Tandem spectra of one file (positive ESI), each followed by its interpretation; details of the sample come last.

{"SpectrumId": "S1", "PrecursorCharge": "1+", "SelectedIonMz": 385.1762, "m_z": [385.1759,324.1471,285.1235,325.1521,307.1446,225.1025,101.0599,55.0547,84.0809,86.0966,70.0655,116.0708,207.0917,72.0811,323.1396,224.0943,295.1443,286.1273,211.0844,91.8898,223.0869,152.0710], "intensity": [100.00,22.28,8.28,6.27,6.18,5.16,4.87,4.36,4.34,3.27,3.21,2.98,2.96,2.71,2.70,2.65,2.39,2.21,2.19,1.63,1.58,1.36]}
Ranked ion formulas (unconfirmed): C21H25N2O5+ (87% of fragment height). The first would be C21H24N2O5 as [M+H]+. If C21H25N2O5+: main product ions: 323.1396 C19H19N2O3+, 307.1446 C19H19N2O2+, 295.1443 C18H19N2O2+, 285.1235 C16H17N2O3+, 225.1025 C14H13N2O+, 223.0869 C14H11N2O+, 207.0917 C14H11N2+, 152.0710 C8H10NO2+, 116.0708 C5H10NO2+, 101.0599 C5H9O2+, 86.0966 C5H12N+, 84.0809 C5H10N+, 72.0811 C4H10N+, 70.0655 C4H8N+, 55.0547 C4H7+. Elutes at 134 s.

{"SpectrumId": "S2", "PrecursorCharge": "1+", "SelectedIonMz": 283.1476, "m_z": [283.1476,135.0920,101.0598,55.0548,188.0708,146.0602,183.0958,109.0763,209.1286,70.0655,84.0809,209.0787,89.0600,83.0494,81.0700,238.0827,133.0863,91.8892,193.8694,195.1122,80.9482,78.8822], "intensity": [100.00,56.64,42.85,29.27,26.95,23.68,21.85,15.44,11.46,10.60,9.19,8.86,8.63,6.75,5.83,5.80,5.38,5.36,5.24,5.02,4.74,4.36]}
Low-mass fragments fit 135.0920 C8H11N2+, 109.0763 C6H9N2+, 101.0598 C5H9O2+, 89.0600 C4H9O2+, 84.0809 C5H10N+, 83.0494 C5H7O+, 81.0700 C6H9+, 70.0655 C4H8N+, 55.0548 C4H7+. Ranked ion formulas (unconfirmed): C14H23N2O2S+ (70% of fragment height). Elutes at 137 s.

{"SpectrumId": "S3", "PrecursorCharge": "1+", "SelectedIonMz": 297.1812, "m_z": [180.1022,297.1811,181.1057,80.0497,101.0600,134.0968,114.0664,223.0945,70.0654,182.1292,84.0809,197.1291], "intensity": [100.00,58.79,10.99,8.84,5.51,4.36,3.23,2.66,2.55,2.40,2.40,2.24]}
Tentative composition C15H25N2O4+. This spectrum alone may not be enough to confirm it. Elutes at 138 s.
Fragment ions: 80.0497 C5H6N+ | 101.0600 C5H9O2+ | 134.0968 C9H12N+ | 180.1022 C10H14NO2+ | 297.1811 C15H25N2O4+ (precursor)

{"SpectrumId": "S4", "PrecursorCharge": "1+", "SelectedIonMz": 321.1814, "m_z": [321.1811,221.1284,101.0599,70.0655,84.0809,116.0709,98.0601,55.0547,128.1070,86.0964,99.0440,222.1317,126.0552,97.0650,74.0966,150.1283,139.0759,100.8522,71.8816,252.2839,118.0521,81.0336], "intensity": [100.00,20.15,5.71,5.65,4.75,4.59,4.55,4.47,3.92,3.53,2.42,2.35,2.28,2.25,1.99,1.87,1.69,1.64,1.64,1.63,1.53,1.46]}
Low-mass fragments fit 150.1283 C10H16N+, 139.0759 C8H11O2+, 128.1070 C7H14NO+, 126.0552 C6H8NO2+, 116.0709 C5H10NO2+, 101.0599 C5H9O2+, 99.0440 C5H7O2+, 98.0601 C5H8NO+, 97.0650 C6H9O+, 86.0964 C5H12N+, 84.0809 C5H10N+, 81.0336 C5H5O+, 74.0966 C4H12N+, 70.0655 C4H8N+, 55.0547 C4H7+. Ranked ion formulas (unconfirmed): C17H25N2O4+ (82% of fragment height). Elutes at 139 s.

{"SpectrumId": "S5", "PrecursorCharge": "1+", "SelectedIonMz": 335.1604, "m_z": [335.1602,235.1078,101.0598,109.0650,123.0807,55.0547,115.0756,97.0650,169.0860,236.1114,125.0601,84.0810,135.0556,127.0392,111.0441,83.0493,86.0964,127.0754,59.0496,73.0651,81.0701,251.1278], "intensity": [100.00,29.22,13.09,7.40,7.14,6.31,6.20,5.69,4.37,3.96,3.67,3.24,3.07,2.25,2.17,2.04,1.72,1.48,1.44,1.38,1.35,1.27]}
Ranked ion formulas (unconfirmed): C17H23N2O5+ (95% of fragment height). If C17H23N2O5+: assigned ions: 251.1278 C14H19O4+, 235.1078 C12H15N2O3+, 169.0860 C9H13O3+, 135.0556 C7H7N2O+, 127.0754 C7H11O2+, 127.0392 C6H7O3+, 125.0601 C7H9O2+, 123.0807 C8H11O+, 115.0756 C6H11O2+, 111.0441 C6H7O2+, 109.0650 C7H9O+, 101.0598 C5H9O2+, 97.0650 C6H9O+, 86.0964 C5H12N+, 84.0810 C5H10N+, 83.0493 C5H7O+, 81.0701 C6H9+, 73.0651 C4H9O+, 59.0496 C3H7O+, 55.0547 C4H7+. Elutes at 141 s.

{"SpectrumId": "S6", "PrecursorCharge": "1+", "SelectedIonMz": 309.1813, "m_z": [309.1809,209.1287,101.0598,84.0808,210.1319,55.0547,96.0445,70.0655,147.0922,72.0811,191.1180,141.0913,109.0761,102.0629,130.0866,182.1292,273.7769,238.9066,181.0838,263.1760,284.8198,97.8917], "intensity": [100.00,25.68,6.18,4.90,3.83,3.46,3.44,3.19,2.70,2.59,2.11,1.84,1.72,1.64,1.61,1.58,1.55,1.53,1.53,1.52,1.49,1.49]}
Likely formula C16H24N2O4 ([M+H]+, ion C16H25N2O4+). Elutes at 144 s.
Fragment ions: 55.0547 C4H7+ | 70.0655 C4H8N+ | 72.0811 C4H10N+ | 84.0808 C5H10N+ | 96.0445 C5H6NO+ | 101.0598 C5H9O2+ | 109.0761 C6H9N2+ | 130.0866 C6H12NO2+ | 141.0913 C8H13O2+ | 147.0922 C9H11N2+ | 191.1180 C11H15N2O+ | 209.1287 C11H17N2O2+ | 263.1760 C15H23N2O2+ | 309.1809 C16H25N2O4+ (precursor)

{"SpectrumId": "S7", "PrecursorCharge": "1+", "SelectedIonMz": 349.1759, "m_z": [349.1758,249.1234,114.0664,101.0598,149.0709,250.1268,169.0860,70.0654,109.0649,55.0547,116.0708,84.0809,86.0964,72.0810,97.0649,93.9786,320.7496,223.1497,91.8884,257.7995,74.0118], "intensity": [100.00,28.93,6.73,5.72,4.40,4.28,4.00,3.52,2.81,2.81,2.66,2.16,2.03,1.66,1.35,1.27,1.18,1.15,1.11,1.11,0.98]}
Tentative composition C18H25N2O5+. This spectrum alone may not be enough to confirm it. Elutes at 147 s.
Fragment ions: 55.0547 C4H7+ | 70.0654 C4H8N+ | 72.0810 C4H10N+ | 84.0809 C5H10N+ | 86.0964 C5H12N+ | 97.0649 C6H9O+ | 101.0598 C5H9O2+ | 109.0649 C7H9O+ | 116.0708 C5H10NO2+ | 149.0709 C8H9N2O+ | 169.0860 C9H13O3+ | 249.1234 C13H17N2O3+ | 349.1758 C18H25N2O5+ (precursor)

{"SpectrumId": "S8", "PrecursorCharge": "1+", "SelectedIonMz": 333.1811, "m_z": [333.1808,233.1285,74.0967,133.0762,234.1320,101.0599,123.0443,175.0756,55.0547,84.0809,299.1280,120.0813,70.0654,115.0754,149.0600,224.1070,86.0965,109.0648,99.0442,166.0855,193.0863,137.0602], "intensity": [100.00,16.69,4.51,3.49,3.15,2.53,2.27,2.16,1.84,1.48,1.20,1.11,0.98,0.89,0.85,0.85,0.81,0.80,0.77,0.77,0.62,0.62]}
Tentative composition C18H25N2O4+. Elutes at 148 s.
Fragment ions: 55.0547 C4H7+ | 70.0654 C4H8N+ | 74.0967 C4H12N+ | 84.0809 C5H10N+ | 86.0965 C5H12N+ | 99.0442 C5H7O2+ | 101.0599 C5H9O2+ | 109.0648 C7H9O+ | 115.0754 C6H11O2+ | 120.0813 C8H10N+ | 123.0443 C7H7O2+ | 133.0762 C8H9N2+ | 149.0600 C9H9O2+ | 166.0855 C9H12NO2+ | 175.0756 C11H11O2+ | 224.1070 C15H14NO+ | 233.1285 C13H17N2O2+ | 333.1808 C18H25N2O4+ (precursor)
Structure candidates for C18H25N2O4 [M]+, most likely first: Cc1n(CCCCC(=O)O)c2ccccc2[n+]1CCCCC(=O)O (in silico) (0.15) | something else (0.85)

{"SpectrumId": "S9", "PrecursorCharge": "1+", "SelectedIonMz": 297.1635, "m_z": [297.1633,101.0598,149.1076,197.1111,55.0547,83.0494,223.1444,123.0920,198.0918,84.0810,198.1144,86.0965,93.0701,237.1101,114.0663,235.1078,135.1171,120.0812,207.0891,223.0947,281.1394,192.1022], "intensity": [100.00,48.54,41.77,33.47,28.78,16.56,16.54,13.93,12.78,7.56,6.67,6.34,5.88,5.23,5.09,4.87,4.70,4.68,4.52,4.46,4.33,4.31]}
Low-mass fragments fit 149.1076 C9H13N2+, 135.1171 C10H15+, 123.0920 C7H11N2+, 120.0812 C8H10N+, 114.0663 C4H8N3O+, 101.0598 C5H9O2+, 93.0701 C7H9+, 86.0965 C5H12N+, 84.0810 C5H10N+, 83.0494 C5H7O+, 55.0547 C4H7+. Ranked ion formulas (unconfirmed): C15H25N2O2S+ (72% of fragment height). Elutes at 150 s.

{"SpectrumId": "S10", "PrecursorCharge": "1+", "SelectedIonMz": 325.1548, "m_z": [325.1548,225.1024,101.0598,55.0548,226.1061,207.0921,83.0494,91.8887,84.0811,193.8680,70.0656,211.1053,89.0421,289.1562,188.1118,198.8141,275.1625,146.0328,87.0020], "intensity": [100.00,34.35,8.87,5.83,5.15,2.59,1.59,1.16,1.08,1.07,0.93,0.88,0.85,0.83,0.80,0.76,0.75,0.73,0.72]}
Ranked ion formulas (unconfirmed): C19H21N2O3+ (55% of fragment height). The first would be C19H20N2O3 as [M+H]+. If C19H21N2O3+: assigned ions: 225.1024 C14H13N2O+, 207.0921 C14H11N2+, 101.0598 C5H9O2+, 83.0494 C5H7O+, 55.0548 C4H7+. Elutes at 158 s.

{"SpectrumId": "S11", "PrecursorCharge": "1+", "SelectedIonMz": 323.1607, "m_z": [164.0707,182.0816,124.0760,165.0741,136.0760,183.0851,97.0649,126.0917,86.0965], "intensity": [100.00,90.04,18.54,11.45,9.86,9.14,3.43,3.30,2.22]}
Tentative composition C16H23N2O5+. Elutes at 162 s.
Fragment ions: 124.0760 C7H10NO+ | 136.0760 C8H10NO+ | 164.0707 C9H10NO2+ | 182.0816 C9H12NO3+

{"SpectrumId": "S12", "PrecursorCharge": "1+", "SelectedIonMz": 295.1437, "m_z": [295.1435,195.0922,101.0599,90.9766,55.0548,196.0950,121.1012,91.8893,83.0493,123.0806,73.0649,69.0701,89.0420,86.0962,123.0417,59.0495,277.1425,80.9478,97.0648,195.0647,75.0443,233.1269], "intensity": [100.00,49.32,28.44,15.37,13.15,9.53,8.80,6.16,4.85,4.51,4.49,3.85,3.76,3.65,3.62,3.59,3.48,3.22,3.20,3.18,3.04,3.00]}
Low-mass fragments fit 123.0806 C8H11O+, 121.1012 C9H13+, 101.0599 C5H9O2+, 97.0648 C6H9O+, 86.0962 C5H12N+, 83.0493 C5H7O+, 75.0443 C3H7O2+, 73.0649 C4H9O+, 69.0701 C5H9+, 59.0495 C3H7O+, 55.0548 C4H7+. Elutes at 170 s.

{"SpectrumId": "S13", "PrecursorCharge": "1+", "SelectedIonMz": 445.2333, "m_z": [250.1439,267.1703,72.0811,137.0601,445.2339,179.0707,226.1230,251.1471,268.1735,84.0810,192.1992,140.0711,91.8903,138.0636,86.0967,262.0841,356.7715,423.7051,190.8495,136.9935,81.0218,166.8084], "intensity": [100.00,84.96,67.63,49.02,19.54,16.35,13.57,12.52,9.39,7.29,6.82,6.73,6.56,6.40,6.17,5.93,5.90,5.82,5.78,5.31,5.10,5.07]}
[M+H]+ of C24H32N2O6; best candidate, uncertain: JBIR-94, COc1cc(CCC(=O)NCCCCNC(=O)CCc2ccc(O)c(OC)c2)ccc1O. Likely class: Phenols. Elutes at 185 s.
Fragment ions: 72.0811 C4H10N+ | 84.0810 C5H10N+ | 86.0967 C5H12N+ | 137.0601 C8H9O2+ | 140.0711 C7H10NO2+ | 179.0707 C10H11O3+ | 226.1230 C15H16NO+ | 250.1439 C14H20NO3+ | 267.1703 C14H23N2O3+ | 445.2339 C24H33N2O6+ (precursor)
Structure candidates for C24H32N2O6 [M+H]+, most likely first: JBIR-94, COc1cc(CCC(=O)NCCCCNC(=O)CCc2ccc(O)c(OC)c2)ccc1O (0.68) | something else (0.32)

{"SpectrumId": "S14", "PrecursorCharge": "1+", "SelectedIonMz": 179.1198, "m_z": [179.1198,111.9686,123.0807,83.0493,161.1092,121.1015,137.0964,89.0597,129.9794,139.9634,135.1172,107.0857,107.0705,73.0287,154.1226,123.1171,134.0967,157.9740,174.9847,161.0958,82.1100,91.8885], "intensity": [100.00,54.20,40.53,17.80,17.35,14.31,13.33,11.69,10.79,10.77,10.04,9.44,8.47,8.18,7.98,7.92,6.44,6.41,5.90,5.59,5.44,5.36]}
Tentative composition C8H20O2P+. A better scan would help confirm this. Some main peaks are unassigned, so the spectrum may be mixed. Elutes at 192 s.

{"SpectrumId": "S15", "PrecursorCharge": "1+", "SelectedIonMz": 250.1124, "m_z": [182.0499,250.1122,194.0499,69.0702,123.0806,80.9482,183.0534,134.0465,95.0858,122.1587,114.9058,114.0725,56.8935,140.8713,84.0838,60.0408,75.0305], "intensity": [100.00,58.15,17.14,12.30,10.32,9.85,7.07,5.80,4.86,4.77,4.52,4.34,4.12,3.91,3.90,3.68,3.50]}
Neutral losses: C4H8 to 194.0499, C5H8 to 182.0499. Low-mass fragments fit 134.0465 C5H4N5+, 69.0702 C5H9+. Ranked ion formulas (unconfirmed): C11H16N5S+ (47% of fragment height). Elutes at 224 s.

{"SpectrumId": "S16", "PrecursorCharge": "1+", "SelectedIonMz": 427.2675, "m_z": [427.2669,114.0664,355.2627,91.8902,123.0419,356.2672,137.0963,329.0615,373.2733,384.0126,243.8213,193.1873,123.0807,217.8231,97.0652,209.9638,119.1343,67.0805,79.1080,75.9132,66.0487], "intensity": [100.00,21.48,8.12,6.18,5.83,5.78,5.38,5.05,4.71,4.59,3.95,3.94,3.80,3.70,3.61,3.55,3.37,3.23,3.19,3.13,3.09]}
Low-mass fragments fit 137.0963 C9H13O+, 123.0807 C8H11O+, 114.0664 C4H8N3O+, 97.0652 C6H9O+. Elutes at 226 s.

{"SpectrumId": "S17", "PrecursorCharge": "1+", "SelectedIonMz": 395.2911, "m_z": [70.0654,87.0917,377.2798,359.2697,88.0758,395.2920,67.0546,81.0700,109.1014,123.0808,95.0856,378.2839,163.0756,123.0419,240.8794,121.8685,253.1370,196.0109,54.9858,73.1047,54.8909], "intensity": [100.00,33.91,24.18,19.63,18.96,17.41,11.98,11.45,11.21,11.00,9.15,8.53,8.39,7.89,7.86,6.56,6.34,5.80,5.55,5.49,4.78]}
Likely formula C22H38N2O4 ([M+H]+, ion C22H39N2O4+). Elutes at 231 s.
Fragment ions: 67.0546 C5H7+ | 70.0654 C4H8N+ | 81.0700 C6H9+ | 87.0917 C4H11N2+ | 88.0758 C4H10NO+ | 95.0856 C7H11+ | 109.1014 C8H13+ | 123.0808 C8H11O+ | 163.0756 C10H11O2+ | 359.2697 C22H35N2O2+ | 377.2798 C22H37N2O3+ | 395.2920 C22H39N2O4+ (precursor)

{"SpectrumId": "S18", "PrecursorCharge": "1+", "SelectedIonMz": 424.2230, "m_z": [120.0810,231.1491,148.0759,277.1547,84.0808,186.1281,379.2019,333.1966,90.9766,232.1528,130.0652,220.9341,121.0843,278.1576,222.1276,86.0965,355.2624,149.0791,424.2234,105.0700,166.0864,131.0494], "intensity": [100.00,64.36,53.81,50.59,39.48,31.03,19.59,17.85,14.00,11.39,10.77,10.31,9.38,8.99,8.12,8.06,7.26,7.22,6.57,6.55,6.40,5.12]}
Likely formula C24H29N3O4 ([M+H]+, ion C24H30N3O4+). Likely class: Carboxylic acids and derivatives. Elutes at 270 s.
Fragment ions: 84.0808 C5H10N+ | 86.0965 C5H12N+ | 105.0700 C8H9+ | 120.0810 C8H10N+ | 130.0652 C9H8N+ | 131.0494 C9H7O+ | 148.0759 C9H10NO+ | 166.0864 C9H12NO2+ | 186.1281 C13H16N+ | 222.1276 C16H16N+ | 231.1491 C14H19N2O+ | 277.1547 C15H21N2O3+ | 333.1966 C22H25N2O+ | 379.2019 C23H27N2O3+ | 424.2234 C24H30N3O4+ (precursor)

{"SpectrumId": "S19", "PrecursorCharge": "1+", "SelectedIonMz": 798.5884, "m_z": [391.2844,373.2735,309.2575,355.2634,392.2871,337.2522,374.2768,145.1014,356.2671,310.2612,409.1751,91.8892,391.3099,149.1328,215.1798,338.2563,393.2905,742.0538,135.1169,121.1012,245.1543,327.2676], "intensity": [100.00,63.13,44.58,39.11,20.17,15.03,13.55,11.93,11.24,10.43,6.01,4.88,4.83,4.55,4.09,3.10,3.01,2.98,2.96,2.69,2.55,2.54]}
[2M+NH4]+ of C24H38O4; probably 12-Ketolithocholic acid, CC(CCC(=O)O)C1CCC2C3CCC4CC(O)CCC4(C)C3CC(=O)C12C or a near isomer. Likely class: Steroids and steroid derivatives. This ion alone may not settle the call. Elutes at 281 s.
Fragment ions: 145.1014 C11H13+ | 149.1328 C11H17+ | 215.1798 C16H23+ | 309.2575 C23H33+ | 337.2522 C24H33O+ | 355.2634 C24H35O2+ | 373.2735 C24H37O3+ | 391.2844 C24H39O4+

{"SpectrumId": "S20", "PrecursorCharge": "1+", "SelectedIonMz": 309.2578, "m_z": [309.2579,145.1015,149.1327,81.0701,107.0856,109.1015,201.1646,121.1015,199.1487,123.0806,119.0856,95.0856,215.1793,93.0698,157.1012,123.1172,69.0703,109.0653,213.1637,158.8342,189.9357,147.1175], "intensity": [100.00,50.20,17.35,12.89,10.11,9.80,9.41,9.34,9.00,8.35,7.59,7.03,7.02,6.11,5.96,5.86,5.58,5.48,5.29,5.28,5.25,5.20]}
Ranked ion formulas (unconfirmed): C23H33+ (84% of fragment height). If C23H33+: assigned ions: 215.1793 C16H23+, 213.1637 C16H21+, 201.1646 C15H21+, 199.1487 C15H19+, 157.1012 C12H13+, 149.1327 C11H17+, 147.1175 C11H15+, 145.1015 C11H13+, 123.1172 C9H15+, 121.1015 C9H13+, 119.0856 C9H11+, 109.1015 C8H13+, 107.0856 C8H11+, 95.0856 C7H11+, 93.0698 C7H9+, 81.0701 C6H9+, 69.0703 C5H9+. Elutes at 281 s.

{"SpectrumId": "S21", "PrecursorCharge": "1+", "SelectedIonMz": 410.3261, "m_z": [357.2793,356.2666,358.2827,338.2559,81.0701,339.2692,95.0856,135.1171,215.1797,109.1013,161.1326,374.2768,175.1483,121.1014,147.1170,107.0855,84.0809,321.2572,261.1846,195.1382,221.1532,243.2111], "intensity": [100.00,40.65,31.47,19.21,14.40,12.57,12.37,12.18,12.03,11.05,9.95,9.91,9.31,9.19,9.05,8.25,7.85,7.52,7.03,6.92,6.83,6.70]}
[M+NH4]+ of C24H40O4; probably Deoxycholic acid, CC(CCC(=O)O)C1CCC2C3CCC4CC(O)CCC4(C)C3CC(O)C12C or a near isomer. Likely class: Steroids and steroid derivatives. Elutes at 297 s.
Fragment ions: 81.0701 C6H9+ | 95.0856 C7H11+ | 107.0855 C8H11+ | 109.1013 C8H13+ | 121.1014 C9H13+ | 135.1171 C10H15+ | 147.1170 C11H15+ | 161.1326 C12H17+ | 175.1483 C13H19+ | 195.1382 C12H19O2+ | 215.1797 C16H23+ | 221.1532 C14H21O2+ | 321.2572 C24H33+ | 339.2692 C24H35O+ | 357.2793 C24H37O2+
Structure candidates for C24H40O4 [M+NH4]+, most likely first: Deoxycholic acid, CC(CCC(=O)O)C1CCC2C3CCC4CC(O)CCC4(C)C3CC(O)C12C (0.40) | Hyodeoxycholic acid, CC(CCC(=O)O)C1CCC2C3CC(O)C4CC(O)CCC4(C)C3CCC12C (0.08) | ChenoDeoxyCholic acid, CC(CCC(=O)O)C1CCC2C3C(O)CC4CC(O)CCC4(C)C3CCC12C (0.08) | CC(CCC(=O)O)C1CCC2C3CCC4CC(O)CCC4(C)C3C(O)CC12C (0.04) | 11beta,12beta-Dihydroxy-5beta-cholan-24-oic Acid, CC(CCC(=O)O)C1CCC2C3CCC4CCCCC4(C)C3C(O)C(O)C12C (0.04) | something else (0.36)

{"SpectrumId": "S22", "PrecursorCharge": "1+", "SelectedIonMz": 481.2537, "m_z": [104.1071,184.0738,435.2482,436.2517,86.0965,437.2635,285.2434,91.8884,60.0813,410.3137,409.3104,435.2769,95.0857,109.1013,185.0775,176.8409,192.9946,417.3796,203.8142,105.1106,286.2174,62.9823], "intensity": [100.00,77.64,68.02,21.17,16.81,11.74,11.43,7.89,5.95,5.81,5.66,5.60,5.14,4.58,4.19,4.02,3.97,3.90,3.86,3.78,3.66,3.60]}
Neutral losses: CO2 to 437.2635, CH2O2 to 435.2482. Ranked ion formulas (unconfirmed): C24H37N2O8+ (61% of fragment height). The first would be C24H36N2O8 as [M+H]+. If C24H37N2O8+: peaks explained: 435.2482 C23H35N2O6+, 285.2434 C17H33O3+, 109.1013 C8H13+, 104.1071 C5H14NO+, 95.0857 C7H11+, 86.0965 C5H12N+, 60.0813 C3H10N+. Elutes at 300 s.

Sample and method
Sample origin: Mus musculus
Acquired on: Q Exactive
Study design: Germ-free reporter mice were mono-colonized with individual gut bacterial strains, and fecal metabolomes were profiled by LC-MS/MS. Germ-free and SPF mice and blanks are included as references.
This injection: material: feces
Study: Mono-Colonized GF Reporter Mice
Tags: Germ-free, Mouse
MassIVE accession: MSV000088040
